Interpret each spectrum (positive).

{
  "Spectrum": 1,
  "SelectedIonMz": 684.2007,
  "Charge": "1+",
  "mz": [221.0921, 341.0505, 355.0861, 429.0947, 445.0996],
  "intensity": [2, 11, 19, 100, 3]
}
Reads as siloxane background ion. It comes off at 21.7 min.

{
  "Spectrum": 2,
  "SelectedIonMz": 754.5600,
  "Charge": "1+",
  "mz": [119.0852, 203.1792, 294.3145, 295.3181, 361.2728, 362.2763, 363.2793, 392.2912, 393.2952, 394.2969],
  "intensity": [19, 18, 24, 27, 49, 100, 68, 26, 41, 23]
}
By mass alone: 119.0852 C9H11+. It comes off at 21.9 min.

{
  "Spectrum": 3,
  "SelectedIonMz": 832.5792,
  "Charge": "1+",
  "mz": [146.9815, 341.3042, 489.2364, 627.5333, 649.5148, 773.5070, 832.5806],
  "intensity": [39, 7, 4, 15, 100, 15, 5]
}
Losses from the precursor: C3H9N to 773.5070. Tentatively the lipid PC 38:4 (C46H84NO8P, [M+Na]+). It comes off at 20.9 min.

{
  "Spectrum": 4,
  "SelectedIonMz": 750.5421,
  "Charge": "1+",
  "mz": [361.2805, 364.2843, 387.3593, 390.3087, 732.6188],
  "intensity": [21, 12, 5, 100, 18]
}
Tentative composition C43H77NO7P+. A better scan would help confirm this. Much of the strong signal is not assigned to this ion. It comes off at 20.5 min.

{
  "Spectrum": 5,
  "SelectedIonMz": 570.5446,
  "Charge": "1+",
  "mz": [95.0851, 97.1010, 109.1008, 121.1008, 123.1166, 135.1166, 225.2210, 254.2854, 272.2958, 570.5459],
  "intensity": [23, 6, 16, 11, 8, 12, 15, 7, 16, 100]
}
Tentative composition C35H72NO4+. A better scan would help confirm this. It comes off at 22.7 min.

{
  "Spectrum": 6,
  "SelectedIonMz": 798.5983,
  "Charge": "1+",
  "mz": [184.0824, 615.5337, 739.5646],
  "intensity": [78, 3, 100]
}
Tentative composition C45H85NO8P+. Class: Glycerophospholipids. A better scan would help confirm this. It comes off at 20.5 min.

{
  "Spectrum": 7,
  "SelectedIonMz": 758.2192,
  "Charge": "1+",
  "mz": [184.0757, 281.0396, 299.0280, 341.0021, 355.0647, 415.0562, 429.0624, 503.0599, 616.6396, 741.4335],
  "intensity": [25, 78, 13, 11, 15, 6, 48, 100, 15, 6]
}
Reads as siloxane background ion. A better scan would help confirm this. It comes off at 22.9 min.

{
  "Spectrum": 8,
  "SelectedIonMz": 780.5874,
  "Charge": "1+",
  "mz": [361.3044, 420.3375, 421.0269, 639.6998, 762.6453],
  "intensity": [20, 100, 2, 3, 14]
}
Tentative composition C45H83NO7P+. It comes off at 23.1 min.

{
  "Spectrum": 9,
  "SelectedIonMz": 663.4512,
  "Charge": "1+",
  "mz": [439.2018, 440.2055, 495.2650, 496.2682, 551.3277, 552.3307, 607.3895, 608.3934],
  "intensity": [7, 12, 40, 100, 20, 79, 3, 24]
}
[M+H]+ of C42H63O4P, probably Tris(2,4-di-tert-butylphenyl)phosphate, CC(C)(C)c1ccc(OP(=O)(Oc2ccc(C(C)(C)C)cc2C(C)(C)C)Oc2ccc(C(C)(C)C)cc2C(C)(C)C)c(C(C)(C)C)c1. Much of the strong signal is not assigned to this ion. It comes off at 21.2 min.

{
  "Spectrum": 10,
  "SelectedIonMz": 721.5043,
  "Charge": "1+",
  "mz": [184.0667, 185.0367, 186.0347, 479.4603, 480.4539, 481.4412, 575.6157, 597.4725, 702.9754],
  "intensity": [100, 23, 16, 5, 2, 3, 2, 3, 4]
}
Tentative composition C38H73O12+. A better scan would help confirm this. Much of the strong signal is not assigned to this ion. It comes off at 21.3 min.

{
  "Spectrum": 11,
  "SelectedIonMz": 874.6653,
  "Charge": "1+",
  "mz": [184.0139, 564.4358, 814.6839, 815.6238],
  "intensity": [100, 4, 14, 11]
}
Tentative composition C52H93NO7P+. A better scan would help confirm this. It comes off at 22.7 min.

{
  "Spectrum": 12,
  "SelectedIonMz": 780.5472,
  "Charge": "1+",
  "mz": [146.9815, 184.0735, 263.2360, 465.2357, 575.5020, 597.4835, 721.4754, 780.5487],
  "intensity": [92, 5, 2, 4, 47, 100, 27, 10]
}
Losses from the precursor: C3H9N to 721.4754. C42H80NNaO8P+; most likely C42H80NO8P as [M+Na]+. No structure assigned. Class: Glycerophospholipids. It comes off at 19.1 min.

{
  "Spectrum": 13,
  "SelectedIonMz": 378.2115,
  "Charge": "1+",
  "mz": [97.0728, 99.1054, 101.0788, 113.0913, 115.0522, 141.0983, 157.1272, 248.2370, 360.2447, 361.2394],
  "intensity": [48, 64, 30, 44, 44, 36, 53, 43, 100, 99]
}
Tentative composition C17H32NO8+. A better scan would help confirm this. It comes off at 17.8 min.

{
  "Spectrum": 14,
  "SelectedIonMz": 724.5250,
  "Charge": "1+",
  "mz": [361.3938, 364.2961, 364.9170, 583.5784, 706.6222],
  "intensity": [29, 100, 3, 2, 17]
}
Probably PE 36:3, C41H76NO8P, as [M+H-H2O]+. It comes off at 20.2 min.

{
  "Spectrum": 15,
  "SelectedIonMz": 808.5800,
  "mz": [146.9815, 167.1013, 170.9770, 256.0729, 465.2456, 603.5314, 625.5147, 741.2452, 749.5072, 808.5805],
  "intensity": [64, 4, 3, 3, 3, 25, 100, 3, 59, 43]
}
Losses from the precursor: C3H9N to 749.5072. Tentative composition C44H84NNaO8P+. It comes off at 20.9 min.

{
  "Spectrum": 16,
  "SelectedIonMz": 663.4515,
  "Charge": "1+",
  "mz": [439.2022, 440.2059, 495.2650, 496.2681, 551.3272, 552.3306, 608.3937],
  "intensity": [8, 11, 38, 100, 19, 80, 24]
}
[M+H]+ of C42H63O4P, probably Tris(2,4-di-tert-butylphenyl)phosphate, CC(C)(C)c1ccc(OP(=O)(Oc2ccc(C(C)(C)C)cc2C(C)(C)C)Oc2ccc(C(C)(C)C)cc2C(C)(C)C)c(C(C)(C)C)c1. Much of the strong signal is not assigned to this ion. It comes off at 21.3 min.

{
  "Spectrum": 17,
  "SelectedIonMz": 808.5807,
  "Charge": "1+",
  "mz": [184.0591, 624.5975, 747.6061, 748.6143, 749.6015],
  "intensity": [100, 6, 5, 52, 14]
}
Tentative composition C46H83NO8P+. A better scan would help confirm this. It comes off at 19.6 min.

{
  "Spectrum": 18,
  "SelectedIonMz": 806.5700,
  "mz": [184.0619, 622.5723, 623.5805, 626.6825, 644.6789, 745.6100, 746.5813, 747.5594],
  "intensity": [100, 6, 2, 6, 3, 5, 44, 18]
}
Tentative composition C46H81NO8P+. It comes off at 18.0 min.

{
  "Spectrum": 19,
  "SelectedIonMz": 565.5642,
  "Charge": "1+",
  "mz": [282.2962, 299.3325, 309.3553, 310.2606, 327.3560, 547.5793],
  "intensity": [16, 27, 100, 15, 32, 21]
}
The ion is C36H73N2O2+. A better scan would help confirm this. Much of the strong signal is not assigned to this ion. It comes off at 22.9 min.

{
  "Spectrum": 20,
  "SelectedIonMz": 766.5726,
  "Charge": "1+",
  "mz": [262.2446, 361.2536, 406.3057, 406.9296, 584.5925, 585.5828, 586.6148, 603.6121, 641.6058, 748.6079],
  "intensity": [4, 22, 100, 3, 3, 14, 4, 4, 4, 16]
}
Tentative composition C44H81NO7P+. Class: Glycerophospholipids. It comes off at 22.6 min.

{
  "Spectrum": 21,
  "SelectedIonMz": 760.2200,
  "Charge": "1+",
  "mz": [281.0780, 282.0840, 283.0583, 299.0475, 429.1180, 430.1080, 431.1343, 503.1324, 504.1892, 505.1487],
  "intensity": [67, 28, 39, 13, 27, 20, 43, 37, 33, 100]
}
Reads as siloxane background ion. A better scan would help confirm this. It comes off at 22.8 min.

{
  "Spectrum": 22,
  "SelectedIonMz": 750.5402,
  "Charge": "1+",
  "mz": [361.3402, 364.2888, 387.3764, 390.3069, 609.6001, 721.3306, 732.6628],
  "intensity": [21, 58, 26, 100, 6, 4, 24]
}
Tentative composition C43H77NO7P+. A better scan would help confirm this. It comes off at 20.4 min.

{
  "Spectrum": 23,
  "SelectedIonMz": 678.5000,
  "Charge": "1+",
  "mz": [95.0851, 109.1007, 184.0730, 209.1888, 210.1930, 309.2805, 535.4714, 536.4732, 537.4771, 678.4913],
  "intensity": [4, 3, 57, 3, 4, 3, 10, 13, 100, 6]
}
Reads as inorganic or metal-containing ion. A better scan would help confirm this. It comes off at 18.1 min.

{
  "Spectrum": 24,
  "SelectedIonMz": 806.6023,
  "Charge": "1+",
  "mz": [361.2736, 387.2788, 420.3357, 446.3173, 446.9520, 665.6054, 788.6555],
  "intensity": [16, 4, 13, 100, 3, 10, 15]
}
The ion is C47H85NO7P+. Class: Glycerophospholipids. A better scan would help confirm this. It comes off at 23.1 min.

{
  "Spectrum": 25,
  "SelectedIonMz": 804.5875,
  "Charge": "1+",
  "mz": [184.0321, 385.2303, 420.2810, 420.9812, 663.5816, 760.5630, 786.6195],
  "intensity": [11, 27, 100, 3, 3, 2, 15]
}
The ion is C47H83NO7P+. Class: Glycerophospholipids. A better scan would help confirm this. It comes off at 22.8 min.

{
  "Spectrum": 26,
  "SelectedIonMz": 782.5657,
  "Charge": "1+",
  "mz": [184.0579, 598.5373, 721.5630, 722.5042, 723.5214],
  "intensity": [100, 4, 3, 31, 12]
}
Tentative composition C44H81NO8P+. A better scan would help confirm this. It comes off at 18.9 min.

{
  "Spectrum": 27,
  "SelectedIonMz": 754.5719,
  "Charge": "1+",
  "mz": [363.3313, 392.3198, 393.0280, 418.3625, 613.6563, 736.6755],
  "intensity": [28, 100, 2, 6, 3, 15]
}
Tentative composition C43H81NO7P+. Class: Glycerophospholipids. A better scan would help confirm this. It comes off at 22.4 min.

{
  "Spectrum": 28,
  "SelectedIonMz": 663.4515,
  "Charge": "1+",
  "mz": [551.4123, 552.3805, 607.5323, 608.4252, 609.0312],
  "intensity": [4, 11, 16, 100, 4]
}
The ion is C42H64O4P+. A better scan would help confirm this. It comes off at 21.3 min.

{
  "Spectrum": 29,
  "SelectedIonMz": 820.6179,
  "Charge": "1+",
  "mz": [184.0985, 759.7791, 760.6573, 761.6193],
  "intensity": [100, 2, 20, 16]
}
Tentative composition C48H87NO7P+. It comes off at 21.3 min.

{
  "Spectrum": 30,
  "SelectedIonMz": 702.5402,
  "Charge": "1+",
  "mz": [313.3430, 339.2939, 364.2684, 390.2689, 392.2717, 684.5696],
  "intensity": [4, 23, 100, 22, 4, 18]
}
The ion is C39H77NO7P+. A better scan would help confirm this. It comes off at 21.8 min.

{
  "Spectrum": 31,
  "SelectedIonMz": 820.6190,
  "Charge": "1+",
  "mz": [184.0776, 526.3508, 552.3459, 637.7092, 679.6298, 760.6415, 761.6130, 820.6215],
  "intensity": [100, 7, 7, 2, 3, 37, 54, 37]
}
Tentative composition C48H87NO7P+. A better scan would help confirm this. It comes off at 21.6 min.

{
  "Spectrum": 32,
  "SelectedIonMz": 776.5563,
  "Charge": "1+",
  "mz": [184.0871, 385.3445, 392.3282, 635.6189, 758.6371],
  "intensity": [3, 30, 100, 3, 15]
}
The ion is C45H79NO7P+. A better scan would help confirm this. It comes off at 21.7 min.

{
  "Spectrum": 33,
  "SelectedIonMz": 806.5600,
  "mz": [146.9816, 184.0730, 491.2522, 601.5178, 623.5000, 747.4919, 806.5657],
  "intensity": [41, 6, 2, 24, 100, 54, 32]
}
Probably PC 36:3, C44H82NO8P, as [M+Na]+. It comes off at 19.7 min.

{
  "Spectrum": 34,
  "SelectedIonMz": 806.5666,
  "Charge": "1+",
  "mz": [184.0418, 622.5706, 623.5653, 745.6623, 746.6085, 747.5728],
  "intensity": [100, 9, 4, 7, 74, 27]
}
Tentative composition C46H81NO8P+. Much of the strong signal is not assigned to this ion. It comes off at 17.9 min.

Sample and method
Species: Homo sapiens
Acquired on: LTQ Velos ETD
Method: LC-MS/MS lipidomics positive mode
Material: blood plasma
Clinical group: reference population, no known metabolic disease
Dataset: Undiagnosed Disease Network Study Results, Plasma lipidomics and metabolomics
